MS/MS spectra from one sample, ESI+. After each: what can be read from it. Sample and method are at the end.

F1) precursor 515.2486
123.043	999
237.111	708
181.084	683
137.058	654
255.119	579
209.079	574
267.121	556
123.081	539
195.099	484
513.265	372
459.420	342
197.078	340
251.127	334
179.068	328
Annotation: No formula scored well. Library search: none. Retention time: 10.1 min.

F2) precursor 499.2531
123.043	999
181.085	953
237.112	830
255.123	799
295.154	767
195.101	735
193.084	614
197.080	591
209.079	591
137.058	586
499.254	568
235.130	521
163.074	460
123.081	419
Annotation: Formula candidates: C25H39O10+ (score 0.27, explains 92%). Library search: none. Retention time: 10.1 min.

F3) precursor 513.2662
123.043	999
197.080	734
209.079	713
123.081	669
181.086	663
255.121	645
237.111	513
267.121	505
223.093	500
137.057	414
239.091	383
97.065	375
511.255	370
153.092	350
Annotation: Formula candidates: C24H42NaO10+ (score 0.14, explains 100%). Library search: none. Retention time: 10.2 min.

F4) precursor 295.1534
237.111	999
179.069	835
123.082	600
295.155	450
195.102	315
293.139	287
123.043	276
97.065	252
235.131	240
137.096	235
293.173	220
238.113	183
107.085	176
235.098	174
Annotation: Precursor loses C2H4O2 to 235.131. Formula candidates: C16H23O5+ (score 0.66, explains 80%). Top candidate: [M+H]+ of C16H22O5. If C16H23O5+: fragments: 237.111 C13H17O4+, 235.131 C14H19O3+, 235.098 C13H15O4+, 195.102 C11H15O3+, 179.069 C10H11O3+, 137.096 C9H13O+, 107.085 C8H11+, 97.065 C6H9O+. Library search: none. Retention time: 10.2 min.

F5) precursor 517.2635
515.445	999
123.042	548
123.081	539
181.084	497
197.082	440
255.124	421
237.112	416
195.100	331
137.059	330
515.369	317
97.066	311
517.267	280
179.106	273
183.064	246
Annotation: By mass alone: 97.066 C6H9O+. No formula scored well. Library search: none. Retention time: 10.3 min.

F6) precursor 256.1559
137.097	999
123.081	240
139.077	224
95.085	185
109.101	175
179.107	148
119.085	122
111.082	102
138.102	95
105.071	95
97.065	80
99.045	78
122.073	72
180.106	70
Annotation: Best ion formula, uncertain: C13H22NO4+. A better scan would help confirm this. Retention time: 10.3 min.
Annotated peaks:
179.107: C11H15O2+ (C2H7NO2 lost)
139.077: C8H11O2+
137.097: C9H13O+
119.085: C9H11+
111.082: C7H11O+
109.101: C8H13+
99.045: C5H7O2+
97.065: C6H9O+
95.085: C7H11+

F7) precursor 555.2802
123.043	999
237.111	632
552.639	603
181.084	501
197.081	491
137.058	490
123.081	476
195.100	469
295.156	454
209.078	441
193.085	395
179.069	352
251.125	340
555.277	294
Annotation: No formula scored well. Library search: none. Retention time: 10.3 min.

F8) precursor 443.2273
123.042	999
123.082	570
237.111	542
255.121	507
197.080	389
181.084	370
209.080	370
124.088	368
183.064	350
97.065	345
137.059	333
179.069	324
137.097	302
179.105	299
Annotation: Ion C20H36NaO9+, likely [M+Na]+ of C20H36O9; structure open. Retention time: 10.4 min.
Annotated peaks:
179.069: C10H11O3+
137.097: C9H13O+
137.059: C8H9O2+
97.065: C6H9O+

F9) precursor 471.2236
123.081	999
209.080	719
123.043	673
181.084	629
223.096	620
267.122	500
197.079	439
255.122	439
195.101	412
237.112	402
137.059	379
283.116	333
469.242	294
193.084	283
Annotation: Formula candidates: C23H35O10+ (score 0.14, explains 88%). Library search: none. Retention time: 10.4 min.

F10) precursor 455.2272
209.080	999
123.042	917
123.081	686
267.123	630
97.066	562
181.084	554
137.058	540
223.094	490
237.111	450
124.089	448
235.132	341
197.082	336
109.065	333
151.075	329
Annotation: Ion C21H36NaO9+, likely [M+Na]+ of C21H36O9; structure open. A better scan would help confirm this. Retention time: 10.4 min.
Annotated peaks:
267.123: C14H19O5+
197.082: C10H13O4+
151.075: C9H11O2+
109.065: C7H9O+
97.066: C6H9O+

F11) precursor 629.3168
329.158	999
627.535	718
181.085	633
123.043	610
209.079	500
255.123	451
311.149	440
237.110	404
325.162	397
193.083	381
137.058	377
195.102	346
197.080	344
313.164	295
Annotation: No formula scored well. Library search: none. Retention time: 10.4 min.

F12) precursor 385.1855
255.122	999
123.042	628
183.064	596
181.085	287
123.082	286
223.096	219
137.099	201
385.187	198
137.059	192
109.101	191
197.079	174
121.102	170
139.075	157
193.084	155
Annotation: By mass alone: 121.102 C9H13+. Formula candidates: C19H29O8+ (score 0.49, explains 95%). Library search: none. Retention time: 10.4 min.

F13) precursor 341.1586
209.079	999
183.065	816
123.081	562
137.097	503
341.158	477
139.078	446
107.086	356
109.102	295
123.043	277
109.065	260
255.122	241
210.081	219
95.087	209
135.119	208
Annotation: Best ion formula, uncertain: C17H25O7+. A better scan would help confirm this. Retention time: 10.4 min.
Annotated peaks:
341.158: C17H25O7+ precursor
255.122: C13H19O5+ (C4H6O2 lost)
183.065: C9H11O4+
137.097: C9H13O+
109.102: C8H13+
109.065: C7H9O+
107.086: C8H11+
95.087: C7H11+

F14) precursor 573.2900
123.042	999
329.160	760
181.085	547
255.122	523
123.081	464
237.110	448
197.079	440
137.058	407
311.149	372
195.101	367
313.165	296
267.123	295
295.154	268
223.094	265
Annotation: Formula candidates: C28H45O12+ (score 0.23, explains 96%). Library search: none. Retention time: 10.5 min.

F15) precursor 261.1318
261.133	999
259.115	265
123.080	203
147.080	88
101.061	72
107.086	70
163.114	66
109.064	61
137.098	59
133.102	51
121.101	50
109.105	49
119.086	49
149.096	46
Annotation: By mass alone: 107.086 C8H11+. No formula scored well. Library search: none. Retention time: 10.5 min.

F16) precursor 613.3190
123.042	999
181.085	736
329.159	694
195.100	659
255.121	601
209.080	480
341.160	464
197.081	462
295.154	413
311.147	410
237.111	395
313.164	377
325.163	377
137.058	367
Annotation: Formula candidates: C31H49O12+ (score 0.14, explains 100%). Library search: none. Retention time: 10.5 min.

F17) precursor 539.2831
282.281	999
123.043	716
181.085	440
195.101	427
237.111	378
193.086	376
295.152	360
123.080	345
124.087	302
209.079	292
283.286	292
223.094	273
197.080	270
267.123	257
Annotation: No formula scored well. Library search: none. Retention time: 10.6 min.

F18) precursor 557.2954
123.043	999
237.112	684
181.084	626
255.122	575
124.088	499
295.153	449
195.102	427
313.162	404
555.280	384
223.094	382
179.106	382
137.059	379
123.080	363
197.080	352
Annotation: Formula candidates: C28H45O11+ (score 0.16, explains 100%). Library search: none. Retention time: 10.6 min.

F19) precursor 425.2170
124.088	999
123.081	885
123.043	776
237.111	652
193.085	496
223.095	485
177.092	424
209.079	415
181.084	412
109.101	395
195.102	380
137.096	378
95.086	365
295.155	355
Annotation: Formula candidates: C22H33O8+ (score 0.24, explains 96%). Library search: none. Retention time: 10.6 min.

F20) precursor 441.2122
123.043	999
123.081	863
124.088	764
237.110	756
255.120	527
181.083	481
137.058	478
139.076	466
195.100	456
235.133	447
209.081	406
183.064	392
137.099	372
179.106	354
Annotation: Best ion formula, uncertain: C20H34NaO9+. A better scan would help confirm this. Retention time: 10.6 min.
Annotated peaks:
235.133: C14H19O3+
139.076: C8H11O2+

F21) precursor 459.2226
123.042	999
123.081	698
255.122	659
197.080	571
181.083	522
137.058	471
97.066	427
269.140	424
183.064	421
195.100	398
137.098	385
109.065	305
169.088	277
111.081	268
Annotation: No formula scored well. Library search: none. Retention time: 10.6 min.

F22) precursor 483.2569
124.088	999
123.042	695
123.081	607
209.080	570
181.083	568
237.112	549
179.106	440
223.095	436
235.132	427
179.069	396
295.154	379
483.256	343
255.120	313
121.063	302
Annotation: Formula candidates: C25H39O9+ (score 0.20, explains 96%). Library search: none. Retention time: 10.6 min.

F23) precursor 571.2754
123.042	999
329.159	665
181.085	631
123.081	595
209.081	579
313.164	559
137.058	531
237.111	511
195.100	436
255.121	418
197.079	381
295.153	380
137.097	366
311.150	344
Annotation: Formula candidates: C28H43O12+ (score 0.24, explains 92%). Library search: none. Retention time: 10.7 min.

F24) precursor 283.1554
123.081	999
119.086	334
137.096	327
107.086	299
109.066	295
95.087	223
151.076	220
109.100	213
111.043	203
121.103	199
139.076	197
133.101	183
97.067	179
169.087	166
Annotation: Best ion formula, uncertain: C15H23O5+. Retention time: 10.7 min.
Annotated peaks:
169.087: C9H13O3+
151.076: C9H11O2+
139.076: C8H11O2+
137.096: C9H13O+
133.101: C10H13+
119.086: C9H11+
111.043: C6H7O2+
109.100: C8H13+
109.066: C7H9O+
107.086: C8H11+
95.087: C7H11+

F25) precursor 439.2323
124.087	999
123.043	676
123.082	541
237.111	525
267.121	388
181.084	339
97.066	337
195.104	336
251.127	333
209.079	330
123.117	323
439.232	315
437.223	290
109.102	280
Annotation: Formula candidates: C23H35O8+ (score 0.55, explains 91%). Top candidate: [M+H]+ of C23H34O8. If C23H35O8+: assigned ions: 267.121 C14H19O5+, 251.127 C14H19O4+, 237.111 C13H17O4+, 181.084 C10H13O3+, 123.117 C9H15+, 109.102 C8H13+, 97.066 C6H9O+. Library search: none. Retention time: 10.8 min.

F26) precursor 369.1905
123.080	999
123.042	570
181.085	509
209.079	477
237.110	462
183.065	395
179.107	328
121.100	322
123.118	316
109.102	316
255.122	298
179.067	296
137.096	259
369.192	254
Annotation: Best ion formula, uncertain: C17H30NaO7+. A better scan would help confirm this. Retention time: 10.8 min.
Annotated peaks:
237.110: C11H18NaO4+
183.065: C9H11O4+
181.085: C10H13O3+
179.107: C11H15O2+
179.067: C8H12NaO3+
137.096: C9H13O+
109.102: C8H13+

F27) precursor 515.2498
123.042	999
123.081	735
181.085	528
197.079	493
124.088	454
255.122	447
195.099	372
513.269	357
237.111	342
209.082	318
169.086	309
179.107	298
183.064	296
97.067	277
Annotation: Formula candidates: C22H45O9P2+ (score 0.11, explains 91%); C25H39O11+ (score 0.10, explains 91%). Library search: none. Retention time: 10.9 min.

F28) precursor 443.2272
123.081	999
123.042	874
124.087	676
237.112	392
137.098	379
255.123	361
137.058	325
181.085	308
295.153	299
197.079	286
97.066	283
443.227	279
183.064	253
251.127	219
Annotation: Best ion formula, uncertain: C22H35O9+. This spectrum alone may not be enough to confirm it. Retention time: 10.9 min.
Annotated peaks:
443.227: C22H35O9+ precursor
295.153: C16H23O5+
255.123: C13H19O5+
251.127: C14H19O4+
237.112: C13H17O4+
197.079: C10H13O4+
183.064: C9H11O4+
181.085: C10H13O3+
137.058: C8H9O2+
97.066: C6H9O+

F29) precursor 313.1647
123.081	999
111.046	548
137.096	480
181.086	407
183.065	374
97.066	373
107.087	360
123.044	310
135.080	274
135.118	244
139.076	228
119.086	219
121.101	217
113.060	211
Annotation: By mass alone: 121.101 C9H13+. No formula scored well. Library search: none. Retention time: 10.9 min.

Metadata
Source: Homo sapiens
Instrument: maXis
Preparation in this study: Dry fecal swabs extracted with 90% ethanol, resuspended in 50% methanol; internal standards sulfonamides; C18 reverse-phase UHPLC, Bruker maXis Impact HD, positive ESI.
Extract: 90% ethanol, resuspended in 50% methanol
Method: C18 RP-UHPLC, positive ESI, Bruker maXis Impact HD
Material: feces (swab extract)
Project: feeding study
Accession: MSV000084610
